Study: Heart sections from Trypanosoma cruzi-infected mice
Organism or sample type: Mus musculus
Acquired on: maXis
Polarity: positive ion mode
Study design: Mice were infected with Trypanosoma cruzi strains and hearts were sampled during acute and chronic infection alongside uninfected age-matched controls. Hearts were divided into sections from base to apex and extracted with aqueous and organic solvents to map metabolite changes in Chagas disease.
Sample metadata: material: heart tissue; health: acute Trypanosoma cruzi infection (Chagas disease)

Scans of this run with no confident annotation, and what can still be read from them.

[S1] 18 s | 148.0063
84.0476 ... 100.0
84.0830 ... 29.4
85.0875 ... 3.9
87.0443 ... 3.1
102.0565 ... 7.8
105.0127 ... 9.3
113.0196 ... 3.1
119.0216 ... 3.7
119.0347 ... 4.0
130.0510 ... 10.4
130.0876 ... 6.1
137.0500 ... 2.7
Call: Not annotated.

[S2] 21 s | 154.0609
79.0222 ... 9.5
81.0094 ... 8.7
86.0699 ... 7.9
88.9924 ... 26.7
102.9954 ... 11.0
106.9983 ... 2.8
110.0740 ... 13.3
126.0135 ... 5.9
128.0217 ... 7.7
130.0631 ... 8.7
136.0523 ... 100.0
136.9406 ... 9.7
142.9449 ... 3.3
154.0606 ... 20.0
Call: Ion formula probably C6H8N3O2+.
Possible structures for C6H7N3O2 [M+H]+ (probability): 3-amino-5-methylpyridazine-4-carboxylic acid, Cc1cnnc(N)c1C(=O)O: 8%; 1,2,3,5-tetrahydropyrrolo[3,4-c]pyrazole-4-carboxylic acid, O=C(O)c1[nH]cc2c1CNN2: 7%; 2,3-dihydro-1H-imidazo[2,1-e]pyrazole-7-carboxylic acid, O=C(O)c1cnn2c1NCC2: 4%; none of these: 81%
Peaks: 154.0606 = C6H8N3O2+ (precursor); 136.0523 = C6H6N3O+ loss of H2O; 81.0094 = C3HN2O+ loss of C3H7NO

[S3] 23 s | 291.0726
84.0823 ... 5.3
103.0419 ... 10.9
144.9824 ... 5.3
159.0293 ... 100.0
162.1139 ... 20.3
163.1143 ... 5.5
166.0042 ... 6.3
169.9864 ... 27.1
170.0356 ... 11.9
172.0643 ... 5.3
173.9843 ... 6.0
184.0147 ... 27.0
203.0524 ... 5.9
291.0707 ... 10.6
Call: [M+Na]+ of C10H12N4O5; best candidate, uncertain: Inosine, O=c1nc[nH]c2c1ncn2C1OC(CO)C(O)C1O. This scan alone may not settle the call.
Possible structures for C10H12N4O5 [M+Na]+ (probability): Inosine, O=c1nc[nH]c2c1ncn2C1OC(CO)C(O)C1O: 66%; Allopurinol riboside, OCC1OC(n2ncc3c(O)ncnc32)C(O)C1O: 3%; none of these: 31%
Peaks: 291.0707 = C10H12N4NaO5+ (precursor); 203.0524 = C7H8N4NaO2+ loss of C3H4O3; 84.0823 = C5H10N+

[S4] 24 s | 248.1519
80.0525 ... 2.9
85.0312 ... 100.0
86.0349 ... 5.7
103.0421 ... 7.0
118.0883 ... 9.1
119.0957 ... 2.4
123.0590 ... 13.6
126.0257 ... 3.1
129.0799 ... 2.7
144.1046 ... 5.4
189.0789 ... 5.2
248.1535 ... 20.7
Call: Ion formula probably C11H22NO5+. This scan alone may not settle the call. Some main peaks are unassigned, so the spectrum may be mixed.

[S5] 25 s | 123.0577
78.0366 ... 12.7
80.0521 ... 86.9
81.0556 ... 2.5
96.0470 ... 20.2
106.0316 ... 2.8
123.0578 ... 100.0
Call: Ion formula probably C4H12O2P+. Possibly formed in the source. Some main peaks are unassigned, so the spectrum may be mixed.

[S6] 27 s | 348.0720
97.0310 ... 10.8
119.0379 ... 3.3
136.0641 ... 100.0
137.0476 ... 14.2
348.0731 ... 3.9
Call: [M+H]+ of C10H14N5O7P, probably adenosine 5'-monophosphate, Nc1ncnc2c1ncn2C1OC(COP(=O)(O)O)C(O)C1O. Class: Purine nucleotides.
Possible structures for C10H14N5O7P [M+H]+ (probability): adenosine 5'-monophosphate, Nc1ncnc2c1ncn2C1OC(COP(=O)(O)O)C(O)C1O: 81%; 3'-AMP, Nc1ncnc2c1ncn2C1OC(CO)C(OP(=O)(O)O)C1O: 3%; none of these: 16%

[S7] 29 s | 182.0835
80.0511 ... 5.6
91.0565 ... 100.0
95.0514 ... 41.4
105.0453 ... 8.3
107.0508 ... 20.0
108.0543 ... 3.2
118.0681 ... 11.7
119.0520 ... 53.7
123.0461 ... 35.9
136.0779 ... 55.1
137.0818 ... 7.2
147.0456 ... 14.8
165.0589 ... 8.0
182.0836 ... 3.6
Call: Losses from the precursor: H2O + NH3 to 147.0456, CH2O2 to 136.0779, CH2O2 + H2O to 118.0681, C2H5NO2 to 107.0508. Low-mass fragments fit 80.0511 C5H6N+. Ranked ion formulas (unconfirmed): C6H16NO3S+ (54% of fragment height).

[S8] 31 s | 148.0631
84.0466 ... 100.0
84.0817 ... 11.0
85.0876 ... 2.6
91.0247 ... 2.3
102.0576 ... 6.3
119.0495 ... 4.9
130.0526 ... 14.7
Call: Losses from the precursor: H2O to 130.0526, CH2O2 + H2O to 84.0466. Low-mass fragments fit 84.0817 C5H10N+.

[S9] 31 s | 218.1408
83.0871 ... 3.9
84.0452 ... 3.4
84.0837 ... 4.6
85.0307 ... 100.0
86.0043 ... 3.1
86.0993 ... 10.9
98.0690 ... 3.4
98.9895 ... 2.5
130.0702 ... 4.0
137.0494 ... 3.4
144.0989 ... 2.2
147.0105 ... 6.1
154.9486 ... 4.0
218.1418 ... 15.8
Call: Ion formula C10H20NO4+; adduct and structure open. This scan alone may not settle the call. Some main peaks are unassigned, so the spectrum may be mixed.

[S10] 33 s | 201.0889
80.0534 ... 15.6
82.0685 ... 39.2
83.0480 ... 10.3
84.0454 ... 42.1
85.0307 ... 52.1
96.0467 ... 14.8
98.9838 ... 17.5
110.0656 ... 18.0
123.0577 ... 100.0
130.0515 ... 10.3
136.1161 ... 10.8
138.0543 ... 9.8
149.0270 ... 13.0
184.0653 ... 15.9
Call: Ion formula probably C8H13N2O4+. This scan alone may not settle the call. Some main peaks are unassigned, so the spectrum may be mixed.

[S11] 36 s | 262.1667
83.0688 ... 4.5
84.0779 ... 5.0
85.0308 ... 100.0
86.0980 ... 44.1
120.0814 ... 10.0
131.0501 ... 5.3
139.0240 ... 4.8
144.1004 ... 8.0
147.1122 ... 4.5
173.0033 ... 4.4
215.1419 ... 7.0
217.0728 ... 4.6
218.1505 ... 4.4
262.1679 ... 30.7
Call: Ion formula C12H24NO5+; adduct and structure open. This scan alone may not settle the call. Some main peaks are unassigned, so the spectrum may be mixed.

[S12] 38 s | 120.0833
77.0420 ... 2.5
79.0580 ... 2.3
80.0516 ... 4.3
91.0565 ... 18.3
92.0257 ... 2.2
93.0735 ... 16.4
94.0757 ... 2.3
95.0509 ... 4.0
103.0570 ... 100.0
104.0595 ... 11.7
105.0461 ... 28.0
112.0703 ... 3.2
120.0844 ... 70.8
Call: Ion formula probably C5H14NS+. This spectrum alone may not be enough to confirm it.
Peaks: 120.0844 = C5H14NS+ (precursor); 103.0570 = C5H11S+ loss of NH3; 91.0565 = C4H11S+ loss of CH3N

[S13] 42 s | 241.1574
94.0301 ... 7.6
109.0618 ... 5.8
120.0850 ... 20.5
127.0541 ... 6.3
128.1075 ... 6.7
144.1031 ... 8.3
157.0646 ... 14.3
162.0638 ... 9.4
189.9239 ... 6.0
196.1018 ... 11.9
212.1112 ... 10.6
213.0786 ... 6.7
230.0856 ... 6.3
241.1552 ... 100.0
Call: Ion formula probably C12H21N2O3+. This scan alone may not settle the call.

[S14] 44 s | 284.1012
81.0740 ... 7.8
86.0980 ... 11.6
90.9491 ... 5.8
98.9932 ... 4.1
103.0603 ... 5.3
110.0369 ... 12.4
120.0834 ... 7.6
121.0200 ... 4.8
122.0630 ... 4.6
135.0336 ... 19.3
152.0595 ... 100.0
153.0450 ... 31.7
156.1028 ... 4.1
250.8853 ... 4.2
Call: [M+H]+ of C10H13N5O5; a weak lead is Guanosine, Nc1nc2c(ncn2C2OC(CO)C(O)C2O)c(=O)[nH]1 or something close to it. This scan alone may not settle the call.
Possible structures for C10H13N5O5 [M+H]+ (probability): Guanosine, Nc1nc2c(ncn2C2OC(CO)C(O)C2O)c(=O)[nH]1: 25%; 7-beta-Ribofuranosylguanine, Nc1nc2ncn(C3OC(CO)C(O)C3O)c2c(=O)[nH]1: 4%; none of these: 71%
Peaks: 156.1028 = C8H14NO2+

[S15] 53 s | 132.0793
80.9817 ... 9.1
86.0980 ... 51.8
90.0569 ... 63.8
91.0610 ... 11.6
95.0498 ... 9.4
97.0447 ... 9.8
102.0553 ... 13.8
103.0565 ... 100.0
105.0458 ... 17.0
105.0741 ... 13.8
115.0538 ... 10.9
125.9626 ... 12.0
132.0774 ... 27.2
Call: Losses from the precursor: NH3 to 115.0538.

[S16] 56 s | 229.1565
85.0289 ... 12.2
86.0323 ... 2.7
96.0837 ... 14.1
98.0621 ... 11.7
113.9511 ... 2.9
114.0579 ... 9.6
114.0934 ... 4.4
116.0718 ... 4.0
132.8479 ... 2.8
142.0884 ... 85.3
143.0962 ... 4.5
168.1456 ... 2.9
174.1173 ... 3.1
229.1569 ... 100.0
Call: Ion formula probably C11H21N2O3+. This scan alone may not settle the call.

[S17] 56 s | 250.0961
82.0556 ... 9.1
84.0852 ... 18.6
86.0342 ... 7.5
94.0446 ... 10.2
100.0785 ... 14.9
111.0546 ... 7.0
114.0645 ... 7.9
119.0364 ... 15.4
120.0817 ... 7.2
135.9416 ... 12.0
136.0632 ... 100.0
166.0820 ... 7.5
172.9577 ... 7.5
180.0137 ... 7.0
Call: Likely formula C10H11N5O3 ([M+H]+, ion C10H12N5O3+). This scan alone may not settle the call.
Peaks: 120.0817 = C8H10N+; 119.0364 = C5H3N4+; 111.0546 = C5H7N2O+

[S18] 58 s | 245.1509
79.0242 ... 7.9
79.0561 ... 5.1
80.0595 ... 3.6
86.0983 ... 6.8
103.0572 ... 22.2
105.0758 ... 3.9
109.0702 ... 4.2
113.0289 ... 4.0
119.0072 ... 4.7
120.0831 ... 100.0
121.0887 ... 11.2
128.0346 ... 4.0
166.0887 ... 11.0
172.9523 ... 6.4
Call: Ion formula C11H21N2O4+; adduct and structure open. This scan alone may not settle the call. Some main peaks are unassigned, so the spectrum may be mixed.

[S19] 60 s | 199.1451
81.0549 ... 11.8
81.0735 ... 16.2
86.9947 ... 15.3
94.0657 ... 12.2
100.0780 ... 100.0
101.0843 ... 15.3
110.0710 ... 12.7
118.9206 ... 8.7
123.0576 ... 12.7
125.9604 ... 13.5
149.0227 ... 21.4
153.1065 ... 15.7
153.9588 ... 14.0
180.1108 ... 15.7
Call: Ion formula probably C10H19N2O2+. This scan alone may not settle the call. Some main peaks are unassigned, so the spectrum may be mixed.

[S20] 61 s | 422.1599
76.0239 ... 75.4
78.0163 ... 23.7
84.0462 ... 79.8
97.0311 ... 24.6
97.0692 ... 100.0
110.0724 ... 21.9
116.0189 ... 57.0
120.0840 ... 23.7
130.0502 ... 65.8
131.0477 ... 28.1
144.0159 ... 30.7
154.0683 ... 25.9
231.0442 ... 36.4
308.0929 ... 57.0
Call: Ion formula probably C16H28N3O8S+. This scan alone may not settle the call.
Peaks: 154.0683 = C8H12NS+; 130.0502 = C5H8NO3+; 120.0840 = C5H14NS+; 110.0724 = C5H8N3+

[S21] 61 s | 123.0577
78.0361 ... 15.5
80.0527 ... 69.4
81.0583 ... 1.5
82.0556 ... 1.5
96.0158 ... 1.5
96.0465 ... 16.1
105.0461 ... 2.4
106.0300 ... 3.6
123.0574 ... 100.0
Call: Losses from the precursor: HCN to 96.0465, HNCO to 80.0527, CH3NO to 78.0361.

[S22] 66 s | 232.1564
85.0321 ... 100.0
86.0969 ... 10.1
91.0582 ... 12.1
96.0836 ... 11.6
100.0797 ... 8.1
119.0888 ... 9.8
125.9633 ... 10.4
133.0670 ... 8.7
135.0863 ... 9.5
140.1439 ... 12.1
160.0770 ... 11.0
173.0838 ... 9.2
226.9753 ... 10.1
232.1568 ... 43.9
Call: Ion formula C11H22NO4+; adduct and structure open. This scan alone may not settle the call. Some main peaks are unassigned, so the spectrum may be mixed.

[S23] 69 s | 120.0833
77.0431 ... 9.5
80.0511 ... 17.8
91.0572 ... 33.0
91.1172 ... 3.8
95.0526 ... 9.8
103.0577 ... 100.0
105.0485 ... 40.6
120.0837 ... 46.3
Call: Ion formula probably C5H14NS+. This spectrum alone may not be enough to confirm it.
Peaks: 120.0837 = C5H14NS+ (precursor); 103.0577 = C5H11S+ loss of NH3; 91.0572 = C4H11S+ loss of CH3N; 77.0431 = C3H9S+ loss of C2H5N

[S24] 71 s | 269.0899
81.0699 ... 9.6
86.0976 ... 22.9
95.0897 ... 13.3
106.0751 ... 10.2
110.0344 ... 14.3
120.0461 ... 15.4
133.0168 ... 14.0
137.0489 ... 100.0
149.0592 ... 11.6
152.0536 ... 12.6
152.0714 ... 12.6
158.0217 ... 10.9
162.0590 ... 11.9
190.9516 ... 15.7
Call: [M+H]+ of C10H12N4O5, probably Inosine, O=c1nc[nH]c2c1ncn2C1OC(CO)C(O)C1O. This scan alone may not settle the call.
Possible structures for C10H12N4O5 [M+H]+ (probability): Inosine, O=c1nc[nH]c2c1ncn2C1OC(CO)C(O)C1O: 83%; none of these: 17%
Peaks: 152.0714 = C8H10NO2+; 120.0461 = C7H6NO+; 110.0344 = C4H4N3O+; 81.0699 = C6H9+

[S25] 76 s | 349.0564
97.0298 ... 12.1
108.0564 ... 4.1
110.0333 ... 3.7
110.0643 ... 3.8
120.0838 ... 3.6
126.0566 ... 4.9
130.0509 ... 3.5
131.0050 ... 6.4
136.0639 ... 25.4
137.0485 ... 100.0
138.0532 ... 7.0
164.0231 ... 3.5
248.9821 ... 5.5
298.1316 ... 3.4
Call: [M+H]+ of C10H13N4O8P; best candidate, uncertain: Inosine-5'-monophosphate, O=c1nc[nH]c2c1ncn2C1OC(COP(=O)(O)O)C(O)C1O. Class: Purine nucleotides.
Possible structures for C10H13N4O8P [M+H]+ (probability): Inosine-5'-monophosphate, O=c1nc[nH]c2c1ncn2C1OC(COP(=O)(O)O)C(O)C1O: 64%; none of these: 36%
Peaks: 126.0566 = C6H8NO2+; 97.0298 = C5H5O2+

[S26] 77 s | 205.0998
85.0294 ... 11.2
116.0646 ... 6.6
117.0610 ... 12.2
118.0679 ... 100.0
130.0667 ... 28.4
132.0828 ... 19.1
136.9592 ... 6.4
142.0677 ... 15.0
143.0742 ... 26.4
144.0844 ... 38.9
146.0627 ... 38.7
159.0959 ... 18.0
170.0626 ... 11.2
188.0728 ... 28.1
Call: Losses from the precursor: NH3 to 188.0728, H2O + NH3 to 170.0626, C2H5NO2 to 130.0667. Ranked ion formulas (unconfirmed): C8H17N2O2S+ (73% of fragment height). The first would be C8H16N2O2S as [M+H]+. Assuming C8H17N2O2S+: peaks explained: 188.0728 C8H14NO2S+, 170.0626 C8H12NOS+, 159.0959 C7H15N2S+, 146.0627 C6H12NOS+, 144.0844 C7H14NS+, 142.0677 C7H12NS+, 132.0828 C6H14NS+, 118.0679 C5H12NS+, 85.0294 C4H5O2+.

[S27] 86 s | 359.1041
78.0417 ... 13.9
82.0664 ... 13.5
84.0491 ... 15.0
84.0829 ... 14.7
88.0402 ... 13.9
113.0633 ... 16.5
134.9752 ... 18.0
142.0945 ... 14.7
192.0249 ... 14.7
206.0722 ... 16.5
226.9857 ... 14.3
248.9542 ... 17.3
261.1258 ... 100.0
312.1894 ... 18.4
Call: Likely formula C11H23N2O7PS ([M+H]+, ion C11H24N2O7PS+).
Possible structures for C11H23N2O7PS [M+H]+ (probability): Phosphopantetheine, CC(C)(COP(=O)(O)O)C(O)C(=O)NCCC(=O)NCCS: 47%; CC(C)(CO)C(OP(=O)(O)O)C(=O)NCCC(=O)NCCS: 5%; 4'-Phosphopantetheine, CC(C)(COO[PH](=O)O)C(O)C(=O)NCCC(=O)NCCS: 4%; CC(C)(COP(=O)(O)O)CC(=O)NCC(O)C(=O)NCCS (in silico): 3%; none of these: 41%
Peaks: 261.1258 = C11H21N2O3S+ loss of H3PO4; 88.0402 = C3H6NO2+; 82.0664 = C5H8N+

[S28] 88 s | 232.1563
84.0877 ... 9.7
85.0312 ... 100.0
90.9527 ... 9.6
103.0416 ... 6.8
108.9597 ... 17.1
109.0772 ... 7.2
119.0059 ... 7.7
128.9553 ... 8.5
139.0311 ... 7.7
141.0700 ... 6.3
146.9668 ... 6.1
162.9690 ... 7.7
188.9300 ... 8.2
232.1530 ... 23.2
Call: Ion formula probably C11H22NO4+. This scan alone may not settle the call. Some main peaks are unassigned, so the spectrum may be mixed.

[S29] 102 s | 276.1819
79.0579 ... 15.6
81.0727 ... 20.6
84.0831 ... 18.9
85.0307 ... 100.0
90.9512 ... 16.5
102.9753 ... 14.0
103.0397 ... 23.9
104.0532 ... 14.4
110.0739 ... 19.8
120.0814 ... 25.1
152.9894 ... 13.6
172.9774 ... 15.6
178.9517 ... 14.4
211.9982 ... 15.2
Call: Ion formula probably C13H26NO5+. This scan alone may not settle the call. Some main peaks are unassigned, so the spectrum may be mixed.
